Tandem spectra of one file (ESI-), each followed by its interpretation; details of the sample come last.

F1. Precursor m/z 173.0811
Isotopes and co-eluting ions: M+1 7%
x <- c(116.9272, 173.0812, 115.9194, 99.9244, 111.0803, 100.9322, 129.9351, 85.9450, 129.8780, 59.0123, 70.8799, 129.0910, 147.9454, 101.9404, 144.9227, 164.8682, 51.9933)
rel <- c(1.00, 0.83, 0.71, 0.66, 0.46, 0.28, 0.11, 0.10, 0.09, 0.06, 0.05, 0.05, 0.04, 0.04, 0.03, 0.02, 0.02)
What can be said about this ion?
Likely inorganic or metal-containing ion. (p = 0.80). tR 0.3 min. Collision energy 21.5.

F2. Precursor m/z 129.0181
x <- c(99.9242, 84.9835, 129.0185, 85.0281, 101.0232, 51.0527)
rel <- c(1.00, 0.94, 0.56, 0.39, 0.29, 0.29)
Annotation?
Likely inorganic or metal-containing ion. A better scan would help confirm this. (p = 0.78) The spectrum may be mixed. tR 0.3 min. Collision energy 21.5.

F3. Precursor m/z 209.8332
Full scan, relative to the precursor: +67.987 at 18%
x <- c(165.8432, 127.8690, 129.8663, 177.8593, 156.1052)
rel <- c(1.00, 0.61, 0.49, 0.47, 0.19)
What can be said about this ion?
Likely inorganic or metal-containing ion. (p = 0.80). tR 0.3 min. Collision energy 21.5.

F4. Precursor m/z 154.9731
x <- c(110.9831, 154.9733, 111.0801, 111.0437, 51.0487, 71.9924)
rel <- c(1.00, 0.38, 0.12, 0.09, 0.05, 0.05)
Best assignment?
Likely inorganic or metal-containing ion. (p = 0.80) The spectrum may be mixed. tR 0.3 min. Collision energy 21.5.

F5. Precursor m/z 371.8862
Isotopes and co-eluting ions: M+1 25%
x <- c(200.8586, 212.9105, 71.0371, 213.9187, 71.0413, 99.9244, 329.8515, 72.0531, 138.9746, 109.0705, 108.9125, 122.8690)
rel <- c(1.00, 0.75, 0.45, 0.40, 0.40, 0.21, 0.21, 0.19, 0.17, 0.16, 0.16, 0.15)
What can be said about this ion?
Likely inorganic or metal-containing ion. (p = 0.80). tR 0.3 min. Collision energy 21.5.

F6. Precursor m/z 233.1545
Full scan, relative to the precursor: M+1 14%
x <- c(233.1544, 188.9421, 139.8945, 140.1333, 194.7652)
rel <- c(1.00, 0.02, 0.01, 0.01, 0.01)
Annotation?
Likely inorganic or metal-containing ion. A better scan would help confirm this. (p = 0.78). tR 0.3 min. Collision energy 21.5.

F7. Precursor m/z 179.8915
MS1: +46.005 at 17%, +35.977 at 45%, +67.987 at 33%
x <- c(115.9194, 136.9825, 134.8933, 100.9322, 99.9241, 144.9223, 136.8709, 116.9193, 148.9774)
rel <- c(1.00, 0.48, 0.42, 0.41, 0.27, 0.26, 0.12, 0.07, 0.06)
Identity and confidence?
Likely inorganic or metal-containing ion. (p = 0.80). tR 0.3 min. Collision energy 21.5.

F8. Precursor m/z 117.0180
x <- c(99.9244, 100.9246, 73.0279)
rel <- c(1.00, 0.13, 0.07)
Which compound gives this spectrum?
Likely inorganic or metal-containing ion. (p = 0.80) The spectrum may be mixed. tR 0.3 min. Collision energy 21.5.

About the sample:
Organism: Solanum lycopersicum
Mass spectrometer: Thermo Q Exactive Plus Orbitrap
Sample metadata: extract: isopropanol/chloroform/methanol lipid extraction; treatment: hypoxia (48 h waterlogging); method: C30 reversed phase, negative mode; material: roots; strain: Moneymaker; chromatography: Reversed phase; Thermo Accucore C30 (150 x 2.1mm,2.6um)
Project: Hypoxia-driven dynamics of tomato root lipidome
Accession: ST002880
